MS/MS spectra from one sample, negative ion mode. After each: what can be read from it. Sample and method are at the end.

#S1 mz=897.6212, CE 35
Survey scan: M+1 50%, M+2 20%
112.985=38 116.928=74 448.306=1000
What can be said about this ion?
Best ion formula, uncertain: C52H85N2O10-. Another ion of the same compound would help confirm this. It comes off at 531 s.
Peaks:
448.306 C29H40N2O2-•

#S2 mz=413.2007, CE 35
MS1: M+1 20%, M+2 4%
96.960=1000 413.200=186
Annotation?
C21H33O6S-; most likely C21H34O6S as [M-H]-. No structure assigned. This scan alone may not settle the call. It comes off at 528 s.
Possible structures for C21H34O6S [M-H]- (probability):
9% CC(O)C1(O)CCC2C3CC=C4CC(OS(=O)(=O)O)CCC4(C)C3CCC21C
7% N-Palmitoyl Arginine, CC12CCC3C(CCC4CCCCC43C)C1CCC2=CC(O)(O)OS(=O)(=O)O
84% something else
Peaks:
96.960 HO4S-
413.200 C21H33O6S- (precursor)

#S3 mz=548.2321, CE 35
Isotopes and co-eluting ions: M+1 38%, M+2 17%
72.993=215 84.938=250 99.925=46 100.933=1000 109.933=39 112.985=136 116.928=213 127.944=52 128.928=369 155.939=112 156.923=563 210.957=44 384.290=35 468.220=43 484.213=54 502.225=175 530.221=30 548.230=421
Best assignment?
Best ion formula, uncertain: C26H39NNaO8S-. Another ion of the same compound would help confirm this. Much of the strong signal is not assigned to this ion. It comes off at 530 s.

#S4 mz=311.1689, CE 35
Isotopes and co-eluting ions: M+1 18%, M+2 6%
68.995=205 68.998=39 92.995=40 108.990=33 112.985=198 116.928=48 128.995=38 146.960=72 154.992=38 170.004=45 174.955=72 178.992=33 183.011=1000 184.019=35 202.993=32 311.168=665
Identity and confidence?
C17H27O3S-; most likely C17H28O3S as [M-H]-. No structure assigned. This scan alone may not settle the call. It comes off at 529 s.
Possible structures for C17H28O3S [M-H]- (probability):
13% 4-undecylbenzenesulfonic acid, CCCCCCCCCCCc1ccc(S(=O)(=O)O)cc1
87% something else
Peaks:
183.011 C8H7O3S-
311.168 C17H27O3S- (precursor)

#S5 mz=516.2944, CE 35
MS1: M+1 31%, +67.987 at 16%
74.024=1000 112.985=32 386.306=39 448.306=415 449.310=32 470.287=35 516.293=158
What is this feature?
Likely Glycoursodeoxycholic acid, CC(CCC(=O)NCC(=O)O)C1CCC2C3C(O)CC4CC(O)CCC4(C)C3CCC12C or a close isomer (C26H43NO5, [M-H+HCOONa]-). Another ion of the same compound would help confirm this. It comes off at 530 s.
Peaks:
74.024 C2H4NO2-
516.293 C27H43NNaO7- (precursor)

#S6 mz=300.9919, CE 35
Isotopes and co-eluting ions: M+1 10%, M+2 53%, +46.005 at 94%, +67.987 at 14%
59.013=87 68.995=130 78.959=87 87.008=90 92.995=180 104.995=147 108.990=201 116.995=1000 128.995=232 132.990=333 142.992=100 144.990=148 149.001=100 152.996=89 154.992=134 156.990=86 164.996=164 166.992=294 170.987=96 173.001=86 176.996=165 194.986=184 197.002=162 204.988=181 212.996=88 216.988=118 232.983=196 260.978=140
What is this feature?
Formula: undetermined. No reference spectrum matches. It comes off at 534 s.

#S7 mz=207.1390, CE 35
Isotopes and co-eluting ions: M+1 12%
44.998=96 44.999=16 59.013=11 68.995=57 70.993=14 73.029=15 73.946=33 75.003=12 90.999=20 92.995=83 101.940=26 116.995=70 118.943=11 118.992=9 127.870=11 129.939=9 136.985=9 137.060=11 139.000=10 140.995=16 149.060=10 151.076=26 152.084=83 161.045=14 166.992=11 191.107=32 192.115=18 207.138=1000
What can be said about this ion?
C13H19O2-; most likely C13H20O2 as [M-H]-. No structure assigned. It comes off at 537 s.

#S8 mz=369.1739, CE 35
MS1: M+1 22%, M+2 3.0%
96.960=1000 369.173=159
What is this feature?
Tentatively epiandrosterone sulfate, CC12CCC3C(CCC4CC(OS(=O)(=O)O)CCC43C)C1CCC2=O (C19H30O5S, [M-H]-). Class: Steroids and steroid derivatives. This scan alone may not settle the call. It comes off at 537 s.
Possible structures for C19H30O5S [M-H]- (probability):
60% epiandrosterone sulfate, CC12CCC3C(CCC4CC(OS(=O)(=O)O)CCC43C)C1CCC2=O
6% 4-androsten-3beta,17beta-diol 17-sulfate, CC12CCC(O)C=C1CCC1C2CCC2(C)C(OS(=O)(=O)O)CCC12
5% CC12CCCCC1=CCC1C2CCC2(C(O)OS(=O)(=O)O)CCCC12
29% something else
Peaks:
96.960 HO4S-
369.173 C19H29O5S- (precursor)

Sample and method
Sample origin: Homo sapiens
Acquired on: Thermo Orbitrap Fusion Lumos Tribrid
Preparation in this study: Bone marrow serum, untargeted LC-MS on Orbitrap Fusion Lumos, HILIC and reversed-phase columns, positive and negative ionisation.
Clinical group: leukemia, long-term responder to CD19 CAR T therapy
Method: reversed-phase negative
Treatment: CD19 CAR T cell therapy
Time: day 28 after CAR T infusion
Material: bone marrow serum
Project: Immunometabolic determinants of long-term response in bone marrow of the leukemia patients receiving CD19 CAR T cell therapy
